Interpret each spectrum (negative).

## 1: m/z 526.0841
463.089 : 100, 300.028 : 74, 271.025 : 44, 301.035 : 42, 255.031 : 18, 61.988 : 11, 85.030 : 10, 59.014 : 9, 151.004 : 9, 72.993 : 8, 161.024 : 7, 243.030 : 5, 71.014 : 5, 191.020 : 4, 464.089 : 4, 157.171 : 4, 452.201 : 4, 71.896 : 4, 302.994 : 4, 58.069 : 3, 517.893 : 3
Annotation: By mass alone: 85.030 C4H5O2-, 72.993 C2HO3-, 59.014 C2H3O2-. Collision energy 27.5.

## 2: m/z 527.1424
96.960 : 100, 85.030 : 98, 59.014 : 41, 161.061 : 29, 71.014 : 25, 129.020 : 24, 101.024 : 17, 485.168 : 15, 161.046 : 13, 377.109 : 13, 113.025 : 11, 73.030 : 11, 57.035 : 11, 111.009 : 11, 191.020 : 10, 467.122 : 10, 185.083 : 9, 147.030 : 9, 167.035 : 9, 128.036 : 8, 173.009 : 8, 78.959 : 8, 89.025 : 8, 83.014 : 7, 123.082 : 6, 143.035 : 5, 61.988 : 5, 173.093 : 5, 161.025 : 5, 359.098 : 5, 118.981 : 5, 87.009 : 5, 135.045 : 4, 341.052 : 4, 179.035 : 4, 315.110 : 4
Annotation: By mass alone: 85.030 C4H5O2-, 71.014 C3H3O2-, 59.014 C2H3O2-. Collision energy 27.5.

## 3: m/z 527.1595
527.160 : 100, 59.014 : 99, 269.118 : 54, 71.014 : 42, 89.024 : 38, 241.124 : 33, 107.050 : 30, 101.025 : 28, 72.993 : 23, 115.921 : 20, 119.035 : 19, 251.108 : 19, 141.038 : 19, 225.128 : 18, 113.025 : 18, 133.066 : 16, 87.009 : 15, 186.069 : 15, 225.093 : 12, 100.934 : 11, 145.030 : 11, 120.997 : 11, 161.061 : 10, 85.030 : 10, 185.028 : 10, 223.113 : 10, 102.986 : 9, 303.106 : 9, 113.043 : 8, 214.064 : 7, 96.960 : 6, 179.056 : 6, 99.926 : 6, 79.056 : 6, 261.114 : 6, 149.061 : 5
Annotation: By mass alone: 89.024 C3H5O3-, 71.014 C3H3O2-, 59.014 C2H3O2-. Often a marker: 89.024 (lactate); isomers are possible. Formula candidates: C24H31O11S-, score 0.51. The first would be C24H32O11S as [M-H]-. Collision energy 27.5.

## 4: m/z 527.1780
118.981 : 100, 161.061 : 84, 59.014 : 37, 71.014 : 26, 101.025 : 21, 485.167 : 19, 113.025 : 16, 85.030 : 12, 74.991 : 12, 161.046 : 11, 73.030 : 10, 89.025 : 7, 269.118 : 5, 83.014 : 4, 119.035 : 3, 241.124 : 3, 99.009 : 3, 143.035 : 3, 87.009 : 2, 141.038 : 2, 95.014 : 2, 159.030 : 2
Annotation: By mass alone: 101.025 C4H5O3-, 71.014 C3H3O2-, 59.014 C2H3O2-. Collision energy 27.5.

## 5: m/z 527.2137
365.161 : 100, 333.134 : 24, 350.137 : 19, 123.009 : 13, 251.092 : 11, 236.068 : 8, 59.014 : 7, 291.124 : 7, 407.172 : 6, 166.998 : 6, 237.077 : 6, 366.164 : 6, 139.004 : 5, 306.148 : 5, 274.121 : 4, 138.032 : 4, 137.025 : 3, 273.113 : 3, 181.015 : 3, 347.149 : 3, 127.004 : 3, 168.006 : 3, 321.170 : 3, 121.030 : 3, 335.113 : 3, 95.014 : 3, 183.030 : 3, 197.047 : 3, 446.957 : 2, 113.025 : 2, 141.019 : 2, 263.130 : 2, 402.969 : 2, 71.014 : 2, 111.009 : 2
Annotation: Precursor loses C6H10O5 to 365.161. C25H35O12-; most likely C25H36O12 as [M-H]-. No structure assigned. Collision energy 27.5.

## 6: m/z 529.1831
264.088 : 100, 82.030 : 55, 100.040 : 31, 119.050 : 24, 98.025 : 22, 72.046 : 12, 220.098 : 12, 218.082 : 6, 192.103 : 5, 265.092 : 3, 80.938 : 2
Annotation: Possibly a dimer of the ion at 264.088. By mass alone: 100.040 C4H6NO2-, 98.025 C4H4NO2-, 82.030 C4H4NO-. Formula candidates: C26H29N2O10-, score 0.80. The first would be C26H30N2O10 as [M-H]-. Collision energy 27.5.

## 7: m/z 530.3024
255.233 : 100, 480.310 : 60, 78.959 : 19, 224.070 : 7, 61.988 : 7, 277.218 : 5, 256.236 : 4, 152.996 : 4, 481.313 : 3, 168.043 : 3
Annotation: Likely the lipid LPC 16:0 (C24H50NO7P, [M+Cl]-). Collision energy 27.5.

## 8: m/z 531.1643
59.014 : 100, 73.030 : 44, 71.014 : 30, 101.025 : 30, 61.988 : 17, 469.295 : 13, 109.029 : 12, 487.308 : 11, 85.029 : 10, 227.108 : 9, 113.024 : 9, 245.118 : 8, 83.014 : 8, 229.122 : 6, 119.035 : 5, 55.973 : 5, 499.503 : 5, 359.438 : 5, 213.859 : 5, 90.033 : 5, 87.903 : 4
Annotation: Ion formula probably C24H32ClO11-. Collision energy 27.5.

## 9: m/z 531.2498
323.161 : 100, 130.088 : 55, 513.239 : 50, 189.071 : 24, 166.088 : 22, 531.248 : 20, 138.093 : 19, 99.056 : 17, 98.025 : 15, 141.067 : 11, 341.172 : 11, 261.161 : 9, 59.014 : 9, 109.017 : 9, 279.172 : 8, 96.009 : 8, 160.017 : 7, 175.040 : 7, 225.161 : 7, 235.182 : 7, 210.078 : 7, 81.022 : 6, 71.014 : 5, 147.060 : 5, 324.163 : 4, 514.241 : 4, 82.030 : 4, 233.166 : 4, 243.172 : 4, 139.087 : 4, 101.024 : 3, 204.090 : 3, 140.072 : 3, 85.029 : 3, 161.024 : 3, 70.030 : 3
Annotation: Precursor loses H2O to 513.239. By mass alone: 138.093 C8H12NO-, 130.088 C6H12NO2-, 99.056 C4H7N2O-. Formula candidates: C31H35N2O6-, score 0.87; C23H39N4O8S-, score 0.13. The first would be C31H36N2O6 as [M-H]-. Collision energy 27.5.

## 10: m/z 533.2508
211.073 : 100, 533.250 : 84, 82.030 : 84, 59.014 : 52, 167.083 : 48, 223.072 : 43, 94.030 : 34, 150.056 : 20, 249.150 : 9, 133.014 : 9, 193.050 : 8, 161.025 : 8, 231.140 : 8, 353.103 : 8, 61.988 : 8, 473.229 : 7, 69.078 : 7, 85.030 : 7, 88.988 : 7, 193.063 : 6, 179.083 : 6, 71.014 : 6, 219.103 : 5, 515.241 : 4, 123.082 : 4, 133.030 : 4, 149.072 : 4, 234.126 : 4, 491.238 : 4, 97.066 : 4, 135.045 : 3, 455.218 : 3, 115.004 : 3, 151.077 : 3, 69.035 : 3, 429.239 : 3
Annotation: By mass alone: 167.083 C8H11N2O2-, 82.030 C4H4NO-, 59.014 C2H3O2-. Formula candidates: C27H37N2O9-, score 0.83. The first would be C27H38N2O9 as [M-H]-. Collision energy 27.5.

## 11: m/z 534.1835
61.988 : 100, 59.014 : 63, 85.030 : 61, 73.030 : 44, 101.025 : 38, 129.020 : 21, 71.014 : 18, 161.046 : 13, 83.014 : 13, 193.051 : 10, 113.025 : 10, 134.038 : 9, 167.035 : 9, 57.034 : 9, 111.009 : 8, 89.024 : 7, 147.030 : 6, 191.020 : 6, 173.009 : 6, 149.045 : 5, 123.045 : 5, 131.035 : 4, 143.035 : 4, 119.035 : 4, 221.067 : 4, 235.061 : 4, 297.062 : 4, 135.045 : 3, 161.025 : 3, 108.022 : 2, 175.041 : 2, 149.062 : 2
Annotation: By mass alone: 85.030 C4H5O2-, 73.030 C3H5O2-, 59.014 C2H3O2-. Formula candidates: C22H32NO14-, score 0.87; C23H36NO9S2-, score 0.11. Collision energy 27.5.

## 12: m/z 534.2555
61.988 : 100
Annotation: Ion formula probably C24H40NO12-. Collision energy 27.5.

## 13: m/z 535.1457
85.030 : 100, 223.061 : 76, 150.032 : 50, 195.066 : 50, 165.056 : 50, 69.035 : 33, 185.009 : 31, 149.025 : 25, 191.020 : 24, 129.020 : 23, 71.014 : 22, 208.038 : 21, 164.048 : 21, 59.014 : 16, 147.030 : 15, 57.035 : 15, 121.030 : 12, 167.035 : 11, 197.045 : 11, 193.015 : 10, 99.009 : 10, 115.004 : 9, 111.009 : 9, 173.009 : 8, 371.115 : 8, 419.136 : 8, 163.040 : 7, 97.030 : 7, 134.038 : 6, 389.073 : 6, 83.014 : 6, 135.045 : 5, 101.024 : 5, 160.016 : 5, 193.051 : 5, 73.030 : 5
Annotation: Tentatively Feruloylmalate(4-O-8)Sinapylalcohol-2, COc1cc(C=CC(=O)OC(CC(=O)O)C(=O)O)ccc1OC(CO)C(O)c1cc(OC)c(O)c(OC)c1 (C25H28O13, [M-H]-). Collision energy 27.5.
Possible structures for C25H28O13 [M-H]- (probability): Feruloylmalate(4-O-8)Sinapylalcohol-2, COc1cc(C=CC(=O)OC(CC(=O)O)C(=O)O)ccc1OC(CO)C(O)c1cc(OC)c(O)c(OC)c1 0.50 | COc1cc(C(=O)O)ccc1OC1OC(COC(=O)C=Cc2cc(OC)c(O)c(OC)c2)C(O)C(O)C1O 0.04 | other 0.46

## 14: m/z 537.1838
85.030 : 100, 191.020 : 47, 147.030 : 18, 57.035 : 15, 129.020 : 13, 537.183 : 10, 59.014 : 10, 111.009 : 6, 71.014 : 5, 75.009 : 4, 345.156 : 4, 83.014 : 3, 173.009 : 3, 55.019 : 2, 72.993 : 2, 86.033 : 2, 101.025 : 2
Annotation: By mass alone: 147.030 C5H7O5-, 85.030 C4H5O2-, 57.035 C3H5O-. Formula candidates: C22H33O15-, score 0.74; C23H29N4O11-, score 0.21. Collision energy 27.5.

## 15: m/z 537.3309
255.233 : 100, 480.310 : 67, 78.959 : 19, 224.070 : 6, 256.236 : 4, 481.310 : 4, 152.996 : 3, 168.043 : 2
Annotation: C25H50N2O8P-; most likely C25H51N2O8P as [M-H]-. No structure assigned. Collision energy 27.5.
Possible structures for C25H51N2O8P [M-H]- (probability): CCCCCCCCCCCCCCCC(=O)OCC(COP(=O)(O)OCCN(C)C)OC(=O)NC (in silico) 0.15 | other 0.85

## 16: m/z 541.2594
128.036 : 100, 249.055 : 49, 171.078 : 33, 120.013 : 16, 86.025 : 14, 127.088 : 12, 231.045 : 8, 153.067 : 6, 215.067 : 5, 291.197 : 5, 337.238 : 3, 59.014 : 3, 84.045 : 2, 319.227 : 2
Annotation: By mass alone: 171.078 C7H11N2O3-, 128.036 C5H6NO3-, 86.025 C3H4NO2-. Formula candidates: C26H41N2O8S-, score 0.77. The first would be C26H42N2O8S as [M-H]-. Collision energy 27.5.

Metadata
Organism listed for the study: Leonurus japonicus
Acquired on: Q Exactive
Title: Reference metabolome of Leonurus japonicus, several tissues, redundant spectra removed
